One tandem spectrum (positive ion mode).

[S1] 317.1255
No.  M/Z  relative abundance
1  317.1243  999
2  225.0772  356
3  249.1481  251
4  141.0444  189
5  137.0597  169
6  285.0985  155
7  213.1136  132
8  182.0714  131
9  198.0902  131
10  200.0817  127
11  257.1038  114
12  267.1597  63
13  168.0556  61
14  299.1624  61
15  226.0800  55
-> Tentative composition C15H17N4O4+. Confidence 0.70. tR 8.0 min.
Annotated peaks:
- 137.0597: C8H9O2+
- 141.0444: C9H5N2+
- 168.0556: C10H6N3+
- 182.0714: C11H8N3+
- 200.0817: C11H10N3O+
- 225.0772: C12H9N4O+
- 257.1038: C13H13N4O2+
- 285.0985: C14H13N4O3+
- 317.1243: C15H17N4O4+ (precursor)

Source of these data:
Sample origin: Verongula (sponge)
Study design: Marine sponges of many genera from several tropical locations were profiled by LC-MS/MS to study bromotyrosine alkaloids and their link to the microbiome. The design is observational, comparing sponge genera, with technical replicate injections per specimen.
Run details: extract: dichloromethane-methanol (1:1); method: C18 reversed phase, positive ESI, Bruker ImpactII Qq-TOF; material: frozen sponge tissue
Project: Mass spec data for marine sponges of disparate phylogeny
